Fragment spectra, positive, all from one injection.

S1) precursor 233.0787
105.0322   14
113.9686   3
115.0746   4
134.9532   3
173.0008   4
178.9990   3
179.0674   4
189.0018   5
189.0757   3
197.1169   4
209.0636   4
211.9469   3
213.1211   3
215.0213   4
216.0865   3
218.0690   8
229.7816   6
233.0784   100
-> Best ion formula, uncertain: C11H14NaO4+. A better scan would help confirm this. Eluted at 0.5 min.

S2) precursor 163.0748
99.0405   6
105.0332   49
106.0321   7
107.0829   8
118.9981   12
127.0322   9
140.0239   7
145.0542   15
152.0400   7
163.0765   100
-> The ion is C10H11O2+. A better scan would help confirm this. Eluted at 0.5 min.

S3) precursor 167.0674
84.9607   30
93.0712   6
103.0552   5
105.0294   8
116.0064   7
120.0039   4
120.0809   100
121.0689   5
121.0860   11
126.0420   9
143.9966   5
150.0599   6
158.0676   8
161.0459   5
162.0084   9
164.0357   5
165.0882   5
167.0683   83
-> Likely inorganic or metal-containing ion. A better scan would help confirm this. Eluted at 0.6 min.

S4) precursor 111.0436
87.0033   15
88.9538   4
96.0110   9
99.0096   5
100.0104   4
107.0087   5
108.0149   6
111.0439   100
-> Best ion formula, uncertain: C6H7O2+. A better scan would help confirm this. Eluted at 0.7 min.

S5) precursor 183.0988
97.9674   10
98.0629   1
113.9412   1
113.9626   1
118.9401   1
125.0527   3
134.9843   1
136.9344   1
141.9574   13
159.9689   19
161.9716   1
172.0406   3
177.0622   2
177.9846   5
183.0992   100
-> Likely inorganic or metal-containing ion. Eluted at 0.9 min.

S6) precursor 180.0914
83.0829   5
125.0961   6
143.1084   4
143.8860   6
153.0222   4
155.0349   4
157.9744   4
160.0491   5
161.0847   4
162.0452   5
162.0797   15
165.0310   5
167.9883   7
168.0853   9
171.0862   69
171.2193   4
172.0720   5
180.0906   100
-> Neutral losses: H2O to 162.0797. Eluted at 1.0 min.

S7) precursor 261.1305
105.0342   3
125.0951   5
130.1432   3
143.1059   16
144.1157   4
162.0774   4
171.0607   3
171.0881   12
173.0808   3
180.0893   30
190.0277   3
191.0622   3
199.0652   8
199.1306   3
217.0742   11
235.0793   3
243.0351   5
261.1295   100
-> Best ion formula, uncertain: C10H22NaO6+. This ion alone may not settle the call. Eluted at 1.0 min.

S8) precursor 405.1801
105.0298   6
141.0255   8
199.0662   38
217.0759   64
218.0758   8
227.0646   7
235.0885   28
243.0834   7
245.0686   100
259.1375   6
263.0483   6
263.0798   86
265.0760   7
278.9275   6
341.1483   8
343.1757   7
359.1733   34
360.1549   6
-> Best ion formula, uncertain: C22H26N2NaO4+. A better scan would help confirm this. Eluted at 1.0 min.
Fragment ions: 360.1549: C21H23NNaO3+ (loss of CH3NO); 359.1733: C21H24N2NaO2+ (loss of CH2O2); 245.0686: C14H10N2NaO+; 217.0759: C15H9N2+; 105.0298: C2H5N2O3+

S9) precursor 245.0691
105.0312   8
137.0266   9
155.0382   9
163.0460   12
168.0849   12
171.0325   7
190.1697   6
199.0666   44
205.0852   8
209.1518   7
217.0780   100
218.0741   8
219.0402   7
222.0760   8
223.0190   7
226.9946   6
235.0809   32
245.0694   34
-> Likely metal adduct ion. A better scan would help confirm this. Eluted at 1.0 min.

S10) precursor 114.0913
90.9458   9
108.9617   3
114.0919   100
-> The ion is C6H12NO+. A better scan would help confirm this. Eluted at 1.1 min.

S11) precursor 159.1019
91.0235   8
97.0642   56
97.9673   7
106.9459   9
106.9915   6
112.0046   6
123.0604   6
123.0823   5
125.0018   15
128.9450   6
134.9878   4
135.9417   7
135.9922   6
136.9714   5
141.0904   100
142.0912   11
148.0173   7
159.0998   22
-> Ion C8H15O3+, likely [M+H]+ of C8H14O3; structure open. A better scan would help confirm this. Eluted at 1.1 min.
Fragment ions: 159.0998: C8H15O3+ (precursor); 141.0904: C8H13O2+ (loss of H2O); 97.0642: C6H9O+ (loss of C2H6O2)

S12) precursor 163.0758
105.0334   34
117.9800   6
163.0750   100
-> Best ion formula, uncertain: C10H11O2+. A better scan would help confirm this. Eluted at 1.2 min.
Structure candidates for C10H10O2 [M+H]+, most likely first: 1-hexa-1,3,5-triynoxybutan-2-ol, C#CC#CC#COCC(O)CC: 0.30; 1-(7-methoxycyclohepta-1,3,4,6-tetraen-1-yl)ethanone, COC1=CC=C=CC=C1C(C)=O: 0.10; Benzoylacetone, CC(=O)CC(=O)c1ccccc1: 0.10; Allyl benzoate, C=CCOC(=O)c1ccccc1: 0.10; something else: 0.40
Fragment ions: 163.0750: C10H11O2+ (precursor); 105.0334: C7H5O+ (loss of C3H6O)

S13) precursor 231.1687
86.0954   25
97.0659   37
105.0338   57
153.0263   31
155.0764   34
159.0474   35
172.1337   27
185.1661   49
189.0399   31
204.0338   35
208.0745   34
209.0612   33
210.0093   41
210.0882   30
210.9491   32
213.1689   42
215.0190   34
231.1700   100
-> Best ion formula, uncertain: C11H23N2O3+. A better scan would help confirm this. Some main peaks are unassigned, so the spectrum may be mixed. Eluted at 1.2 min.

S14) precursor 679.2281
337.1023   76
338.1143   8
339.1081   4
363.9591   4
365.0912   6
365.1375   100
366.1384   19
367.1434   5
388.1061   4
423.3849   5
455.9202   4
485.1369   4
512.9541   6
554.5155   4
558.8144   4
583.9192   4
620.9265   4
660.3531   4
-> Ranked ion formulas (unconfirmed): C38H35N2O10+ 0.09. Eluted at 1.3 min.

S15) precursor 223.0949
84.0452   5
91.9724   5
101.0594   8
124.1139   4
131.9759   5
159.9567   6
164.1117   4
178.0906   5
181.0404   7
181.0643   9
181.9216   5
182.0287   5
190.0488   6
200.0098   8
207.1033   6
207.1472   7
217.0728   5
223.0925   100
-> Best ion formula, uncertain: C10H16NaO4+. A better scan would help confirm this. Eluted at 1.4 min.

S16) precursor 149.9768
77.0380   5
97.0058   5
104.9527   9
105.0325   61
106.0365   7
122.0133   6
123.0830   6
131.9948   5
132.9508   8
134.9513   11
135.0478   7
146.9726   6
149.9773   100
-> Neutral losses: NH3 to 132.9508. Eluted at 1.5 min.

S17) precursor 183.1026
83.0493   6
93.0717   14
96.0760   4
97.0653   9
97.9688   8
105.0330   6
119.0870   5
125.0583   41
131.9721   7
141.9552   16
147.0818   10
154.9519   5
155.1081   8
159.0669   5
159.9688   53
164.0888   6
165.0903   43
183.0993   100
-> Neutral losses: CO to 155.1081, 2 H2O to 147.0818. Low-mass fragments fit 97.0653 C6H9O+, 83.0493 C5H7O+. Eluted at 1.5 min.

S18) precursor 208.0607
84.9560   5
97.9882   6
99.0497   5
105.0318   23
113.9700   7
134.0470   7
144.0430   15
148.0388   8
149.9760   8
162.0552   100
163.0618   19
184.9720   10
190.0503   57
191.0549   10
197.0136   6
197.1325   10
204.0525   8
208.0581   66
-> Neutral losses: H2O to 190.0503, CH2O2 to 162.0552. Ranked ion formulas (unconfirmed): C10H10NO4+ 0.94. The first would be C10H9NO4 as [M+H]+. If C10H10NO4+: assigned ions: 190.0503 C10H8NO3+, 162.0552 C9H8NO2+, 148.0388 C8H6NO2+. Eluted at 1.6 min.

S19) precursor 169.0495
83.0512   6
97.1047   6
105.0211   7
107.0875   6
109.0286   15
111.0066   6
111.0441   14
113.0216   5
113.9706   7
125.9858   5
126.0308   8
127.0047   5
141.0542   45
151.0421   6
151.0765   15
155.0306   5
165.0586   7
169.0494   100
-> Ion C8H9O4+, likely [M+H]+ of C8H8O4; structure open. Eluted at 1.6 min.

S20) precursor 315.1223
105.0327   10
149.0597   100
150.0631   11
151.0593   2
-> [M+H]+ of C18H18O5; best candidate, uncertain: Diethylene glycol dibenzoate, O=C(OCCOCCOC(=O)c1ccccc1)c1ccccc1. Eluted at 1.8 min.
Structure candidates for C18H18O5 [M+H]+, most likely first: Diethylene glycol dibenzoate, O=C(OCCOCCOC(=O)c1ccccc1)c1ccccc1: 0.62; something else: 0.38
Fragment ions: 149.0597: C9H9O2+; 105.0327: C7H5O+

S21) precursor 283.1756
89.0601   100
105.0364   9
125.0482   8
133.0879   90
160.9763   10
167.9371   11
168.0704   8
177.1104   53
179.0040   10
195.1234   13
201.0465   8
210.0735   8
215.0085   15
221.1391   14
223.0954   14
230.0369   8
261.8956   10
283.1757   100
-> [M+H]+ of C12H26O7; best candidate, uncertain: Hexaethylene glycol, OCCOCCOCCOCCOCCOCCO. Eluted at 1.8 min.

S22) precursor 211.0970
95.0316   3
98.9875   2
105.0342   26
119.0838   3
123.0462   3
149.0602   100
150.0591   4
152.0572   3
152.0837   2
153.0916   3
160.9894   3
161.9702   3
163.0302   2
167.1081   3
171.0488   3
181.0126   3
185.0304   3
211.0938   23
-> Likely 2-(2-Hydroxyethoxy)ethyl benzoate, O=C(OCCOCCO)c1ccccc1 (C11H14O4, [M+H]+). A better scan would help confirm this. Eluted at 1.9 min.
Structure candidates for C11H14O4 [M+H]+, most likely first: 2-(2-Hydroxyethoxy)ethyl benzoate, O=C(OCCOCCO)c1ccccc1: 0.77; something else: 0.23
Fragment ions: 211.0938: C11H15O4+ (precursor); 149.0602: C9H9O2+ (piece *CCOC(=O)c1ccccc1); 105.0342: C7H5O+ benzoyl

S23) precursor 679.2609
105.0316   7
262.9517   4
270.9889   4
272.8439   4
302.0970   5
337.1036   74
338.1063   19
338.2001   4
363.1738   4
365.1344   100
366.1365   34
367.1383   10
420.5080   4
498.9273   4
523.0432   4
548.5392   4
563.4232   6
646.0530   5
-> Ranked ion formulas (unconfirmed): C31H44NaO15+ 0.08. Eluted at 1.9 min.

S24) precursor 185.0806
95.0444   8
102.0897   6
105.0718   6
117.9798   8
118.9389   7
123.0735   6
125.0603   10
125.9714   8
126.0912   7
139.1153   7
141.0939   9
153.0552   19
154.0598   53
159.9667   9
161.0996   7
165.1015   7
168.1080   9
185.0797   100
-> Best ion formula, uncertain: C9H13O4+. Eluted at 1.9 min.

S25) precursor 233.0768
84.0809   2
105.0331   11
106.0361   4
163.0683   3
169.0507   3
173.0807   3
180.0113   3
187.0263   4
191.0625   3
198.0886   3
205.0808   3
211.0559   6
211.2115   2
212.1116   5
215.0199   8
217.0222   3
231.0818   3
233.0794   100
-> Neutral losses: CO to 205.0808. Eluted at 1.9 min.

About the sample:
Organism: Homo sapiens
Instrument: maXis
Study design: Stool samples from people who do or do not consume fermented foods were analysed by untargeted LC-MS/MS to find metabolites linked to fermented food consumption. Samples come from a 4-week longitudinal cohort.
This injection: material: feces
Data set: Danone fermentation study
Tags: fecal, fermentation, fermented foods
Accession: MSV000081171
